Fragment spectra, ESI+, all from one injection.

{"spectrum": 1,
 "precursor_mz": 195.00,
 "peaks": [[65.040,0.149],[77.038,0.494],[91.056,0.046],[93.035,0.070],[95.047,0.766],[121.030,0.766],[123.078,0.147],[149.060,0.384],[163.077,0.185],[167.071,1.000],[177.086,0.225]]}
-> Formula: undetermined. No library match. Eluted at 934 s.

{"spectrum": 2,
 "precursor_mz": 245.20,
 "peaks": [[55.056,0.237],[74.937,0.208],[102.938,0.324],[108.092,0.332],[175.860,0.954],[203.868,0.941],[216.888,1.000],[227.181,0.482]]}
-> Reads as inorganic or metal-containing ion. Confidence 0.80. Eluted at 935 s.

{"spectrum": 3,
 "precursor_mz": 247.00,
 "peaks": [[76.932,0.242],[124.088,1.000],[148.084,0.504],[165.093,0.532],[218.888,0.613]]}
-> Reads as inorganic or metal-containing ion. This scan alone may not settle the call. Confidence 0.78. Eluted at 935 s.

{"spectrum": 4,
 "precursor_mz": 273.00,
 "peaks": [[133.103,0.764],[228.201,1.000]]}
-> Reads as inorganic or metal-containing ion. This scan alone may not settle the call. Confidence 0.78. Eluted at 935 s.

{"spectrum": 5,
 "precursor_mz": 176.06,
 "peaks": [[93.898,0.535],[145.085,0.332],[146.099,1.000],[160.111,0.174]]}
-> Reads as inorganic or metal-containing ion. This scan alone may not settle the call. Confidence 0.78. Eluted at 935 s.

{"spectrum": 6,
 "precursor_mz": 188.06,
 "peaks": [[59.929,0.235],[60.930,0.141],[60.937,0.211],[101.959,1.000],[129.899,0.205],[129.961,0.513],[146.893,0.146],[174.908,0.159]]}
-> Reads as inorganic or metal-containing ion. Confidence 0.80. Eluted at 935 s.

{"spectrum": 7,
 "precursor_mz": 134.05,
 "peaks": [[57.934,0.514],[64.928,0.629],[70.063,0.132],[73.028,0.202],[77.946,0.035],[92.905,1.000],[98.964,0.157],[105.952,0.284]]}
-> Reads as inorganic or metal-containing ion. Confidence 0.80. Eluted at 936 s.

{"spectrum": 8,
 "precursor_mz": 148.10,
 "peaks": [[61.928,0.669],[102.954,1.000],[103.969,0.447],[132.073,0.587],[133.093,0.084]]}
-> Reads as inorganic or metal-containing ion. This scan alone may not settle the call. Confidence 0.78. Eluted at 936 s.

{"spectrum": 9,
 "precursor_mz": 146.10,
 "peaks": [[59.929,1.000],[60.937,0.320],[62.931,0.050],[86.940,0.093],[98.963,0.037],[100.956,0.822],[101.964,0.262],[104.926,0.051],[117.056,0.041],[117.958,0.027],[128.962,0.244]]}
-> Reads as inorganic or metal-containing ion. Confidence 0.80. Eluted at 936 s.

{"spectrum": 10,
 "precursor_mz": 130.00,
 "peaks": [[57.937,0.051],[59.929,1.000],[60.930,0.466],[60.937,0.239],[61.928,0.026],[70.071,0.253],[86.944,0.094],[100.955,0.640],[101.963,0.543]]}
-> Reads as inorganic or metal-containing ion. Confidence 0.80. Eluted at 937 s.

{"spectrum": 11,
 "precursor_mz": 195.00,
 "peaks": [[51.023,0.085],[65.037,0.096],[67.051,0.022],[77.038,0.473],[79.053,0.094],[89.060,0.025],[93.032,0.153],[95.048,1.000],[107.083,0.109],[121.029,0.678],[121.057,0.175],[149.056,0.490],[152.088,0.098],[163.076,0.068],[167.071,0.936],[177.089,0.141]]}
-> Formula: undetermined. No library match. Eluted at 937 s.

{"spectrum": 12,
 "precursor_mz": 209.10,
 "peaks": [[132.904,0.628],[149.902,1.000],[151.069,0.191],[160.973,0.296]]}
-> Reads as inorganic or metal-containing ion. This scan alone may not settle the call. Confidence 0.78. Eluted at 937 s.

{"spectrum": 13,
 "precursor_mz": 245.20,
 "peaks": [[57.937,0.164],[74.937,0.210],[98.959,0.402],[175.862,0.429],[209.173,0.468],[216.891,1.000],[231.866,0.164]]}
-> Reads as inorganic or metal-containing ion. This scan alone may not settle the call. Confidence 0.78. Eluted at 937 s.

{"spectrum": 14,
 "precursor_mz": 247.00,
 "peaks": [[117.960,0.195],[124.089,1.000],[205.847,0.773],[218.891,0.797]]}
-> Reads as inorganic or metal-containing ion. This scan alone may not settle the call. Confidence 0.78. Eluted at 937 s.

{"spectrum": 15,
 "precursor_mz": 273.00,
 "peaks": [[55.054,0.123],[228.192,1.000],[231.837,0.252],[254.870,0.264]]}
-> Reads as inorganic or metal-containing ion. This scan alone may not settle the call. Confidence 0.78. Eluted at 938 s.

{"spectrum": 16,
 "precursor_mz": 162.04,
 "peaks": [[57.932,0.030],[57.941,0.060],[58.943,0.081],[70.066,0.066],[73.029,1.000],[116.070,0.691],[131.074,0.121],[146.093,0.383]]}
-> Formula: undetermined. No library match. Eluted at 938 s.

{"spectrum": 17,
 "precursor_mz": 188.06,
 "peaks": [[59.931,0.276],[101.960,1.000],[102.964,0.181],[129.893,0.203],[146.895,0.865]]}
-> Reads as inorganic or metal-containing ion. This scan alone may not settle the call. Confidence 0.78. Eluted at 938 s.

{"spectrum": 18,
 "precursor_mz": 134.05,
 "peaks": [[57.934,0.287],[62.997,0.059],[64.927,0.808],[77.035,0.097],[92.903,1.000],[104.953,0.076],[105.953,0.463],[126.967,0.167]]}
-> Reads as inorganic or metal-containing ion. Confidence 0.80. Eluted at 938 s.

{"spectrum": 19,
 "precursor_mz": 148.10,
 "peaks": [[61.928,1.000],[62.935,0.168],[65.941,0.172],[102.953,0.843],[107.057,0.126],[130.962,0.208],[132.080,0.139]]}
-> Reads as inorganic or metal-containing ion. Confidence 0.80. Eluted at 938 s.

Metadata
Instrument: ABI Sciex 5600 TripleTOF
This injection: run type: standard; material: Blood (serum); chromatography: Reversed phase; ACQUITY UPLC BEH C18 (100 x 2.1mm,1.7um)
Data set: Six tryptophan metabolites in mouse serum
